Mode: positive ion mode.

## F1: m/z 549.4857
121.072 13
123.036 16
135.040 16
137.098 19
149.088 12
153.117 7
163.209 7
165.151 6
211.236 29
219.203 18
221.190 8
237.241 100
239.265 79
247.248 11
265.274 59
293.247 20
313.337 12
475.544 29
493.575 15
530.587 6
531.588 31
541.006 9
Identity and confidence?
Ion formula C35H65O4+; adduct and structure open. A better scan would help confirm this. Much of the strong signal is not assigned to this ion. RT 54.2 min.

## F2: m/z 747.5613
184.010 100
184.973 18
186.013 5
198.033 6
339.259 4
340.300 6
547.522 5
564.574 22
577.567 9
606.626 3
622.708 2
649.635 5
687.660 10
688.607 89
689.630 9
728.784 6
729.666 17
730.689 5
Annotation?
Probably PC 32:2, C40H76NO8P, as [M+NH4]+. RT 53.4 min.

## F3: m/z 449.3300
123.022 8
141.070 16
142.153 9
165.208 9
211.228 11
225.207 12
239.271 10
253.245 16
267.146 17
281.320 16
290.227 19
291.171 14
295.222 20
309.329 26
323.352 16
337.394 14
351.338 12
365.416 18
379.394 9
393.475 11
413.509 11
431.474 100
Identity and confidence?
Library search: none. Formula: undetermined. Small ions: 141.070 C11H9+. RT 54.7 min.

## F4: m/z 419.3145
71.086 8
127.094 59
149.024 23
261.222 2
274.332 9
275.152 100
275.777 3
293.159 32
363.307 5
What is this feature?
Ion formula C26H43O4+; adduct and structure open. A better scan would help confirm this. Much of the strong signal is not assigned to this ion. RT 52.0 min.

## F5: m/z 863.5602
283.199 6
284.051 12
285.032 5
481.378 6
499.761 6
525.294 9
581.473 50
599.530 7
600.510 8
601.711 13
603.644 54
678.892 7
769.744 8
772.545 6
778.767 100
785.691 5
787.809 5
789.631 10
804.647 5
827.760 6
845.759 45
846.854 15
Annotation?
Ion formula C45H84O13P+; adduct and structure open. Another ion of the same compound would help confirm this. Much of the strong signal is not assigned to this ion. RT 51.5 min.

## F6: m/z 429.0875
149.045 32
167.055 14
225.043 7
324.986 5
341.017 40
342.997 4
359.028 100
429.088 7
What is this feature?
Reads as siloxane background ion. RT 52.1 min.

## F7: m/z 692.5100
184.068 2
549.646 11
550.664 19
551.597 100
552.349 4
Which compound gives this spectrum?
Reads as inorganic or metal-containing ion. RT 54.3 min.

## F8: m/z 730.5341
184.109 100 C6H19NO3P+
546.595 5 C38H76N+
669.761 6
670.612 44
671.594 13
What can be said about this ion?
Likely formula C40H76NO8P ([M+H]+, ion C40H77NO8P+). RT 52.7 min.

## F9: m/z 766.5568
184.139 3
496.530 5
579.610 3
580.696 3
581.715 4
583.679 12
625.782 8
679.649 19
707.559 100 C39H80O8P+
708.710 5
723.549 2
748.759 5
749.652 17
What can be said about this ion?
Ion formula probably C40H81NO10P+. RT 51.9 min.

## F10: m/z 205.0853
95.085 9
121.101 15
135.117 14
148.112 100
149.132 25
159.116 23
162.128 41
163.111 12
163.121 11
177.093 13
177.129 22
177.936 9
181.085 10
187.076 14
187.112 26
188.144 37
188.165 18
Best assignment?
Ion formula probably C12H13O3+. The call may need more than this one scan. RT 54.1 min.

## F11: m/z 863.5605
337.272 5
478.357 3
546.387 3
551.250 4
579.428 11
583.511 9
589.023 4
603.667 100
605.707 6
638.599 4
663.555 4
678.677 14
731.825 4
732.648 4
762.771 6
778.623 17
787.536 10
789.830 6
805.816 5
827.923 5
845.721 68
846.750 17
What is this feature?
Ion formula probably C45H84O13P+. Another ion of the same compound would help confirm this. Much of the strong signal is not assigned to this ion. RT 52.6 min.

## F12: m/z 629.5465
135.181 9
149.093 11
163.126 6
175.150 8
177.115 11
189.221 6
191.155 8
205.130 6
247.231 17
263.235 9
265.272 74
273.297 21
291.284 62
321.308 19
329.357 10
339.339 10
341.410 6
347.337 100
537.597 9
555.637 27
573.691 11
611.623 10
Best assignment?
Ion formula C41H73O4+; adduct and structure open. A better scan would help confirm this. Much of the strong signal is not assigned to this ion. RT 52.7 min.

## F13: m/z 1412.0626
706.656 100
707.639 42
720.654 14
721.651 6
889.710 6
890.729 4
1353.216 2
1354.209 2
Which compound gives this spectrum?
Ion formula C76H153N2O16P2+; adduct and structure open. Another ion of the same compound would help confirm this. Much of the strong signal is not assigned to this ion. RT 52.4 min.

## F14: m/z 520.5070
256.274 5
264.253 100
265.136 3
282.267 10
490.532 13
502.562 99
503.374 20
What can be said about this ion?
Ion formula C34H66NO2+; adduct and structure open. A better scan would help confirm this. Much of the strong signal is not assigned to this ion. RT 54.1 min.

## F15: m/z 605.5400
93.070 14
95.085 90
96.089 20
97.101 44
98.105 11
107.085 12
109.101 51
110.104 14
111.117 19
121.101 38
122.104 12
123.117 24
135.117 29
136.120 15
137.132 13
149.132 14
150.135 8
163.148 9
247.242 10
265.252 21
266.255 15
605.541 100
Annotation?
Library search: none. Formula: undetermined. Small ions: 163.148 C12H19+, 149.132 C11H17+, 137.132 C10H17+, 135.117 C10H15+, 123.117 C9H15+, 121.101 C9H13+, 111.117 C8H15+, 109.101 C8H13+, 107.085 C8H11+, 97.101 C7H13+, 95.085 C7H11+, 93.070 C7H9+. RT 52.8 min.

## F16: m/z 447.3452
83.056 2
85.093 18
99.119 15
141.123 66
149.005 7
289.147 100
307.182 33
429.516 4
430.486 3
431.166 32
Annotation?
Ion formula probably C28H47O4+. The call may need more than this one scan. Much of the strong signal is not assigned to this ion. RT 53.2 min.

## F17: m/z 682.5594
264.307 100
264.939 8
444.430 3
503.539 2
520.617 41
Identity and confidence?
Ion formula C40H76NO7+; adduct and structure open. A better scan would help confirm this. Much of the strong signal is not assigned to this ion. RT 54.0 min.

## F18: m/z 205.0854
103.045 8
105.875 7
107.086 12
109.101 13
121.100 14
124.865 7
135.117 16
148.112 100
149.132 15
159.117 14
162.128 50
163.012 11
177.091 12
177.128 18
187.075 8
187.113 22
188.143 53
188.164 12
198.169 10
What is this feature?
Ion formula probably C12H13O3+. The call may need more than this one scan. RT 51.8 min.

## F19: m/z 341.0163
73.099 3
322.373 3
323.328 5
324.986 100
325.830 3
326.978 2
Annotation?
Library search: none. Formula candidates: C12H10N2O8P+, score 0.43. RT 52.1 min.

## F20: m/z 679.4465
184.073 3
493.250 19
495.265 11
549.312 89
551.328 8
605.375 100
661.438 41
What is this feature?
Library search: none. Formula candidates: C42H64O5P+, score 0.46; C32H63N4O11+, score 0.18. Losses from the precursor: H2O to 661.438. RT 51.9 min.

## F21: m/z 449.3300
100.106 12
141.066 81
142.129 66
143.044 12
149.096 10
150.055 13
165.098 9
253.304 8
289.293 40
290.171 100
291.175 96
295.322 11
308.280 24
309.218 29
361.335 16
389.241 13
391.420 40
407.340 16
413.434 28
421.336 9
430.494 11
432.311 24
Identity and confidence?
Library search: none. Formula: undetermined. Small ions: 149.096 C10H13O+, 141.066 C6H9N2O2+. RT 51.7 min.

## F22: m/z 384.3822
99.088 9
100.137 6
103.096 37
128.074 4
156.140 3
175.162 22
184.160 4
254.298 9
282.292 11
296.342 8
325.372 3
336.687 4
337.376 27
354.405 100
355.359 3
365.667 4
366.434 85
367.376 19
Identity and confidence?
Ion formula probably C24H50NO2+. RT 51.9 min.

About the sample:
Organism or sample type: Homo sapiens
MS platform: LTQ Orbitrap Velos
Study design: Primary human airway epithelial cells were infected with icMERS-CoV or mock-infected and collected over a time course (0 to 48 h) for lipidomics. The design allows comparison of infected versus mock cells at matched time points.
Preparation in this study: MPLEx chloroform/methanol extraction; lipid (organic) phase analysed by LC-MS/MS on LTQ Orbitrap Velos, positive mode, HSS T3 column.
Method: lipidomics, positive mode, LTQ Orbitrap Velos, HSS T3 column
Time: 0 h
Material: primary human airway epithelial cells
Treatment: icMERS-CoV infection
Extract: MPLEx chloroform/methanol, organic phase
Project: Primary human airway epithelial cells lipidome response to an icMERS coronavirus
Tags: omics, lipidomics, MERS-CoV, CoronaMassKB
